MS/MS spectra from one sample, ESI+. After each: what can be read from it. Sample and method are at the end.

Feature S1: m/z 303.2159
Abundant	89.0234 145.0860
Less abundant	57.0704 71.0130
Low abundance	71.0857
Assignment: [M+H]+ of C16H30O5; best candidate, uncertain: dibutyl 2-butoxybutanedioate, CCCCOC(=O)CC(OCCCC)C(=O)OCCCC. RT 7.6 min.
Annotated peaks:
145.0860 = C7H13O3+
89.0234 = C3H5O3+
71.0130 = C3H3O2+
57.0704 = C4H9+
Structure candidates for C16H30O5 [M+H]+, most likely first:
dibutyl 2-butoxybutanedioate, CCCCOC(=O)CC(OCCCC)C(=O)OCCCC: 0.60
bis(2-methylpropyl) 2-(2-methylpropoxy)butanedioate, CC(C)COC(=O)CC(OCC(C)C)C(=O)OCC(C)C: 0.09
other: 0.31

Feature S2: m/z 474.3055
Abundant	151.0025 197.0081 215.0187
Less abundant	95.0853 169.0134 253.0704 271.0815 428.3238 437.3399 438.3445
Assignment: C24H44NO8+; most likely C24H40O8 as [M+NH4]+. No structure assigned. RT 7.6 min.
Annotated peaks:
253.0704 = C12H13O6+
215.0187 = C8H7O7+
197.0081 = C8H5O6+
169.0134 = C7H5O5+
95.0853 = C7H11+
Structure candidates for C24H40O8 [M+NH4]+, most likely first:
CC(C)COC(=O)C1C(C(=O)OCC(C)C)C(C(=O)OCC(C)C)C1C(=O)OCC(C)C: 0.17
CCCCOC(=O)C1C(C(=O)OCCCC)C(C(=O)OCCCC)C1C(=O)OCCCC (in silico): 0.06
other: 0.77

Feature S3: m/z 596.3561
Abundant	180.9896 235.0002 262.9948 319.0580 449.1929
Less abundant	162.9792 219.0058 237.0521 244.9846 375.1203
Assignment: Tentative composition C28H55NO10P+. RT 7.8 min.
Annotated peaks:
319.0580 = C12H16O8P+
262.9948 = C8H8O8P+
244.9846 = C8H6O7P+
237.0521 = C8H14O6P+
235.0002 = C7H8O7P+
219.0058 = C7H8O6P+
180.9896 = C4H6O6P+
162.9792 = C4H4O5P+

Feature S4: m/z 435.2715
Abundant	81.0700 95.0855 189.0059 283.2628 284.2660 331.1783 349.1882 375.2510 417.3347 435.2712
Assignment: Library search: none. No confident formula. Mass differences fit C2H4O2 to 375.2510. Low-mass fragments fit 95.0855 C7H11+, 81.0700 C6H9+. RT 8.1 min.

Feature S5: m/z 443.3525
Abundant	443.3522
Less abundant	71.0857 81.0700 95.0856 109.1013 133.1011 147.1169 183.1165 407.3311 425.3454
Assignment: Tentative composition C29H47O3+. This scan alone may not settle the call. RT 7.5 min.
Annotated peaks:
443.3522 = C29H47O3+ precursor
407.3311 = C29H43O+ (loss of 2 H2O)
183.1165 = C14H15+
147.1169 = C11H15+
133.1011 = C10H13+
109.1013 = C8H13+
95.0856 = C7H11+
81.0700 = C6H9+
71.0857 = C5H11+

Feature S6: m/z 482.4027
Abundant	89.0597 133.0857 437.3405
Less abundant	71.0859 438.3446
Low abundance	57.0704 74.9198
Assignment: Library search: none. No confident formula. Low-mass fragments fit 89.0597 C4H9O2+, 71.0859 C5H11+. Possible markers: 89.0597 (polyethylene glycol unit). RT 8.5 min.

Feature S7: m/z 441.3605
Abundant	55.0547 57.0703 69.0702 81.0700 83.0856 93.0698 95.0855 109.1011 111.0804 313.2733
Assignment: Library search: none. No confident formula. Low-mass fragments fit 109.1011 C8H13+, 95.0855 C7H11+, 93.0698 C7H9+, 83.0856 C6H11+, 81.0700 C6H9+, 69.0702 C5H9+, 57.0703 C4H9+, 55.0547 C4H7+. RT 8.2 min.

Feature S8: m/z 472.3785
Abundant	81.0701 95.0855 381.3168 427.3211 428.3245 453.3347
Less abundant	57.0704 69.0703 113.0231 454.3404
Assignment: C30H50NO3+; most likely C30H46O3 as [M+NH4]+. No structure assigned. RT 7.7 min.
Annotated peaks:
427.3211 = C28H43O3+ (loss of C2H7N)
381.3168 = C27H41O+ (loss of C3H9NO2)
113.0231 = C5H5O3+
95.0855 = C7H11+
81.0701 = C6H9+
69.0703 = C5H9+
57.0704 = C4H9+

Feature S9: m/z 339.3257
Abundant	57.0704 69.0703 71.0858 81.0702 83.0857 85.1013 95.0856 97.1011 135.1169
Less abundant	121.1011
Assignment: Tentatively 8-hydroxydocosanoic acid, CCCCCCCCCCCCCCC(O)CCCCCCC(=O)O or a related isomer (C22H44O3, [M+H-H2O]+). Class: Fatty Acyls. RT 8.1 min.
Annotated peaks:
135.1169 = C10H15+
121.1011 = C9H13+
97.1011 = C7H13+
95.0856 = C7H11+
85.1013 = C6H13+
83.0857 = C6H11+
81.0702 = C6H9+
71.0858 = C5H11+
69.0703 = C5H9+
57.0704 = C4H9+

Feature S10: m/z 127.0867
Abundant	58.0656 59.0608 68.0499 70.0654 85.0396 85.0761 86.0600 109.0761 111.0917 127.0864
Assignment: C6H11N2O+; most likely C6H10N2O as [M+H]+. No structure assigned. RT 8.3 min.
Annotated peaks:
127.0864 = C6H11N2O+ precursor
109.0761 = C6H9N2+ (loss of H2O)
86.0600 = C4H8NO+ (loss of C2H3N)
85.0761 = C4H9N2+ (loss of C2H2O)
85.0396 = C3H5N2O+ (loss of C3H6)
70.0654 = C4H8N+ (loss of C2H3NO)
68.0499 = C4H6N+ (loss of C2H5NO)
59.0608 = C2H7N2+ (loss of C4H4O)
58.0656 = C3H8N+ (loss of C3H3NO)

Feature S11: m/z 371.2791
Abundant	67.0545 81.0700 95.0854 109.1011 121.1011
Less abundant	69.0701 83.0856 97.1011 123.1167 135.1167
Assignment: C21H39O5+; most likely C21H38O5 as [M+H]+. No structure assigned. Class: Fatty Acyls. RT 7.5 min.
Annotated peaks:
135.1167 = C10H15+
123.1167 = C9H15+
121.1011 = C9H13+
109.1011 = C8H13+
97.1011 = C7H13+
95.0854 = C7H11+
83.0856 = C6H11+
81.0700 = C6H9+
69.0701 = C5H9+
67.0545 = C5H7+

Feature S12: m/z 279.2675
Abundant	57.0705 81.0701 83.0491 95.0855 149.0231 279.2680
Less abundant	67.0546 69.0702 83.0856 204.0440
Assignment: The ion is C19H35O+. RT 8.1 min.
Annotated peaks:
279.2680 = C19H35O+ precursor
95.0855 = C7H11+
83.0856 = C6H11+
83.0491 = C5H7O+
81.0701 = C6H9+
69.0702 = C5H9+
67.0546 = C5H7+
57.0705 = C4H9+
Structure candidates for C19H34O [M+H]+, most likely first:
nonadec-1-yn-4-one, C#CCC(=O)CCCCCCCCCCCCCCC: 0.07
C#CC(O)C=CCCCCCCCCCCCCCC (in silico): 0.05
other: 0.88

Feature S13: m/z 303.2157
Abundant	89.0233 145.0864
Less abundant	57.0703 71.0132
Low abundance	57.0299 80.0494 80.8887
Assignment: [M+H]+ of C16H30O5; best candidate, uncertain: dibutyl 2-butoxybutanedioate, CCCCOC(=O)CC(OCCCC)C(=O)OCCCC. RT 8.3 min.
Annotated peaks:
145.0864 = C7H13O3+
89.0233 = C3H5O3+
71.0132 = C3H3O2+
57.0703 = C4H9+
Structure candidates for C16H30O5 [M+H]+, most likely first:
dibutyl 2-butoxybutanedioate, CCCCOC(=O)CC(OCCCC)C(=O)OCCCC: 0.60
bis(2-methylpropyl) 2-(2-methylpropoxy)butanedioate, CC(C)COC(=O)CC(OCC(C)C)C(=O)OCC(C)C: 0.09
other: 0.31

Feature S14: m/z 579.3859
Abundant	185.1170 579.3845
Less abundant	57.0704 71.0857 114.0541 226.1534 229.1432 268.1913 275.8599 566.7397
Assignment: Tentative composition C31H56NaO8+. This scan alone may not settle the call. RT 8.2 min.
Annotated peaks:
579.3845 = C31H56NaO8+ precursor
229.1432 = C12H21O4+
185.1170 = C10H17O3+
71.0857 = C5H11+
57.0704 = C4H9+

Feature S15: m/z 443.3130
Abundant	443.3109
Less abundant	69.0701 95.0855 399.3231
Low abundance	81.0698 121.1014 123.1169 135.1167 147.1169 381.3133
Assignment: Tentative composition C26H44NaO4+. RT 7.9 min.
Annotated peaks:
443.3109 = C26H44NaO4+ precursor
399.3231 = C25H44NaO2+ (loss of CO2)
381.3133 = C25H42NaO+ (loss of CH2O3)
147.1169 = C11H15+
135.1167 = C10H15+
123.1169 = C9H15+
121.1014 = C9H13+
95.0855 = C7H11+
81.0698 = C6H9+
69.0701 = C5H9+
Structure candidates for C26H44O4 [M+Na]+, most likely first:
Obeticholic acid, CCC1C(O)C2C3CCC(C(C)CCC(=O)O)C3(C)CCC2C2(C)CCC(O)CC12: 0.35
other: 0.65

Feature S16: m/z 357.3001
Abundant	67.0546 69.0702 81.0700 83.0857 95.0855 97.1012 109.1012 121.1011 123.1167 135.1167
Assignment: A weak lead: MG 18:1, C21H40O4, [M+H]+. RT 7.6 min.
Annotated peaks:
135.1167 = C10H15+
123.1167 = C9H15+
121.1011 = C9H13+
109.1012 = C8H13+
97.1012 = C7H13+
95.0855 = C7H11+
83.0857 = C6H11+
81.0700 = C6H9+
69.0702 = C5H9+
67.0546 = C5H7+

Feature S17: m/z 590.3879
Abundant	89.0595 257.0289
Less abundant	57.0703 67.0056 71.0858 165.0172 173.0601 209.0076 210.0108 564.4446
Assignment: Tentative composition C30H56NO10+. This ion alone may not settle the call. RT 8.4 min.
Annotated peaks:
257.0289 = C10H9O8+
209.0076 = C9H5O6+
173.0601 = C11H9O2+
89.0595 = C4H9O2+
71.0858 = C5H11+
57.0703 = C4H9+

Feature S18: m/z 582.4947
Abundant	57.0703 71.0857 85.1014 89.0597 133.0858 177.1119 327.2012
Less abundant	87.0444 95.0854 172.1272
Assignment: Tentatively CCCCCCCCCCCCCCCCCOCCOCCOCCOCCOCCOCCOCCO or a related isomer (C31H64O8, [M+NH4]+). Class: Organooxygen compounds. RT 8.2 min.
Annotated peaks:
327.2012 = C14H31O8+
95.0854 = C7H11+
87.0444 = C4H7O2+
85.1014 = C6H13+
71.0857 = C5H11+
57.0703 = C4H9+
Structure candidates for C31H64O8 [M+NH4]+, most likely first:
CCCCCCCCCCCCCCCCCOCCOCCOCCOCCOCCOCCOCCO: 0.60
other: 0.40

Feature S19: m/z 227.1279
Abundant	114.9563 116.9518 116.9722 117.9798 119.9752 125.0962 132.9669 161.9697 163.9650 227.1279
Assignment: Tentative composition C12H19O4+. This scan alone may not settle the call. Some main peaks are unassigned, so the spectrum may be mixed. RT 8.2 min.

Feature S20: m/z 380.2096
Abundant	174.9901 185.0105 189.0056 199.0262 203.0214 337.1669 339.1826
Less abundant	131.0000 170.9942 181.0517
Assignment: Likely metal adduct ion. RT 8.2 min.

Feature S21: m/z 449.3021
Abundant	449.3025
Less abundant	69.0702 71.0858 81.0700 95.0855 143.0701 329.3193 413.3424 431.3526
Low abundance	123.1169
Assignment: C28H42NaO3+; most likely C28H42O3 as [M+Na]+. No structure assigned. This ion alone may not settle the call. RT 7.6 min.
Annotated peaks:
449.3025 = C28H42NaO3+ precursor
143.0701 = C7H11O3+
123.1169 = C9H15+
95.0855 = C7H11+
81.0700 = C6H9+
71.0858 = C5H11+
69.0702 = C5H9+

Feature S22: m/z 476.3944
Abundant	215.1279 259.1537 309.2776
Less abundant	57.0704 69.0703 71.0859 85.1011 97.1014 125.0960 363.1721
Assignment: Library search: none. Candidate ion formulas, none certain: C26H54NO6+ (score 0.31, explains 65%). Low-mass fragments fit 97.1014 C7H13+, 85.1011 C6H13+, 71.0859 C5H11+, 69.0703 C5H9+, 57.0704 C4H9+. RT 8.2 min.

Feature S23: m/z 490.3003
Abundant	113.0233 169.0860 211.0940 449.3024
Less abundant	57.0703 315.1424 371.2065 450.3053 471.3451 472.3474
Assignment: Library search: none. No confident formula. Low-mass fragments fit 113.0233 C5H5O3+, 57.0703 C4H9+. RT 7.6 min.

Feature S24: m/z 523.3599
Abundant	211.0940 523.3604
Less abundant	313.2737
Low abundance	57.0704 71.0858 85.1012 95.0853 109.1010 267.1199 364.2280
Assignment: Tentative composition C28H52NaO7+. RT 8.2 min.
Annotated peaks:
523.3604 = C28H52NaO7+ precursor
313.2737 = C19H37O3+
211.0940 = C9H16NaO4+
109.1010 = C8H13+
95.0853 = C7H11+
85.1012 = C6H13+
71.0858 = C5H11+
57.0704 = C4H9+

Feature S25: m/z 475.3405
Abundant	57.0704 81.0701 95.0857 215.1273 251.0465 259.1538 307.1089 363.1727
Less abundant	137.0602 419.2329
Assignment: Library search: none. No confident formula. Low-mass fragments fit 95.0857 C7H11+, 81.0701 C6H9+, 57.0704 C4H9+. RT 8.1 min.

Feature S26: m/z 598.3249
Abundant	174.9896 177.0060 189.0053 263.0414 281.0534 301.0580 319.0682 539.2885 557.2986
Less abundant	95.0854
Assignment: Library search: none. No confident formula. Low-mass fragments fit 95.0854 C7H11+. RT 8.3 min.

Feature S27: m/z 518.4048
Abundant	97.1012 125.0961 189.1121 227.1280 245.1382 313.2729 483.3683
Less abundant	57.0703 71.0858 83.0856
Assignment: Tentative composition C28H56NO7+. RT 8.2 min.
Annotated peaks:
483.3683 = C28H51O6+ (loss of H2O + NH3)
313.2729 = C19H37O3+
245.1382 = C12H21O5+
227.1280 = C12H19O4+
189.1121 = C9H17O4+
125.0961 = C8H13O+
97.1012 = C7H13+
83.0856 = C6H11+
71.0858 = C5H11+
57.0703 = C4H9+

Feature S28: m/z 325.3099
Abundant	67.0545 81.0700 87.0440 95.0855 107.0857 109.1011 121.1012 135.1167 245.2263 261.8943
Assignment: A weak lead: FA 21:1, C21H40O2, [M+H]+. RT 7.5 min.
Annotated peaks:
245.2263 = C18H29+ (loss of C3H12O2)
135.1167 = C10H15+
121.1012 = C9H13+
109.1011 = C8H13+
107.0857 = C8H11+
95.0855 = C7H11+
87.0440 = C4H7O2+
81.0700 = C6H9+
67.0545 = C5H7+

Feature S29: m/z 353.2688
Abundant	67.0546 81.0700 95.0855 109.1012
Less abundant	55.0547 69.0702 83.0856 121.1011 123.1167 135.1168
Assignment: Probably MG 18:3, C21H36O4, as [M+H]+. RT 7.4 min.
Annotated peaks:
135.1168 = C10H15+
123.1167 = C9H15+
121.1011 = C9H13+
109.1012 = C8H13+
95.0855 = C7H11+
83.0856 = C6H11+
81.0700 = C6H9+
69.0702 = C5H9+
67.0546 = C5H7+
55.0547 = C4H7+

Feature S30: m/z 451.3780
Abundant	57.0703 69.0702 71.0859 81.0700 83.0857 85.1012 95.0855 109.1013 143.0703 433.3717
Assignment: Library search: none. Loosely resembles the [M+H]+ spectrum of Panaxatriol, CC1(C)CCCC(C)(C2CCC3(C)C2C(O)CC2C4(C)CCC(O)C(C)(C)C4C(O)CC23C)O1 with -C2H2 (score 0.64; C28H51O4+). No confident formula. Low-mass fragments fit 109.1013 C8H13+, 95.0855 C7H11+, 85.1012 C6H13+, 83.0857 C6H11+, 81.0700 C6H9+, 71.0859 C5H11+, 69.0702 C5H9+, 57.0703 C4H9+. RT 7.5 min.

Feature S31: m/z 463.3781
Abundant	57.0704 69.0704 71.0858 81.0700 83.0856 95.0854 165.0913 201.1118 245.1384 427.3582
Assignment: Tentatively Cc1c(C)c2c(c(C)c1O)CCC(C)(CCCC(C)CCCC(C)(O)CCCC(C)(C)O)O2 or a related isomer (C29H50O4, [M+H]+). Class: Prenol lipids. RT 7.9 min.
Annotated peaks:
427.3582 = C29H47O2+ (loss of 2 H2O)
201.1118 = C10H17O4+
165.0913 = C10H13O2+
95.0854 = C7H11+
83.0856 = C6H11+
81.0700 = C6H9+
71.0858 = C5H11+
69.0704 = C5H9+
57.0704 = C4H9+
Structure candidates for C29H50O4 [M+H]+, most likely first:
Cc1c(C)c2c(c(C)c1O)CCC(C)(CCCC(C)CCCC(C)(O)CCCC(C)(C)O)O2: 0.14
Cc1c(C)c2c(c(C)c1O)CCC(C)(CCCC(C)CC(O)CC(C)CCCC(C)(C)O)O2: 0.05
other: 0.81

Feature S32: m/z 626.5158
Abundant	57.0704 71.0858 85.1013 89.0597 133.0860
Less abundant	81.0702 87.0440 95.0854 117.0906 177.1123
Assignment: Tentatively CCCCCCCCCCCCCCCCCOCCOCCOCCOCCOCCOCCOCCOCCO or a related isomer (C33H68O9, [M+NH4]+). Class: Organooxygen compounds. RT 8.2 min.
Annotated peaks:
117.0906 = C6H13O2+
95.0854 = C7H11+
87.0440 = C4H7O2+
85.1013 = C6H13+
81.0702 = C6H9+
71.0858 = C5H11+
57.0704 = C4H9+
Structure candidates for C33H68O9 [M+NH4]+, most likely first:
CCCCCCCCCCCCCCCCCOCCOCCOCCOCCOCCOCCOCCOCCO: 0.39
CCCCCCCCCCCCCCCOCC(C)OCC(C)OCCOCCOCCOCCOCCOCCO: 0.07
other: 0.54

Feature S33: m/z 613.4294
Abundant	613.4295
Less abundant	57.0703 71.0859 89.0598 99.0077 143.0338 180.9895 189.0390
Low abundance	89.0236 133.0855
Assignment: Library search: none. No confident formula. Low-mass fragments fit 99.0077 C4H3O3+, 89.0598 C4H9O2+, 89.0236 C3H5O3+, 71.0859 C5H11+, 57.0703 C4H9+. Possible markers: 89.0598 (polyethylene glycol unit). RT 7.9 min.

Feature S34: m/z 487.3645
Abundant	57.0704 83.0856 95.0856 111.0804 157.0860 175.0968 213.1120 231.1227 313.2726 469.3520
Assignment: Tentative composition C27H51O7+. RT 8.1 min.
Annotated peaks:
469.3520 = C27H49O6+ (loss of H2O)
313.2726 = C19H37O3+
231.1227 = C11H19O5+
213.1120 = C11H17O4+
175.0968 = C8H15O4+
157.0860 = C8H13O3+
111.0804 = C7H11O+
95.0856 = C7H11+
83.0856 = C6H11+
57.0704 = C4H9+

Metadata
Organism or sample type: Homo sapiens
Mass spectrometer: Q Exactive
Sample metadata: method: C18 RP-UHPLC Q Exactive positive; dose: 1 mg feces; material: feces
Dataset: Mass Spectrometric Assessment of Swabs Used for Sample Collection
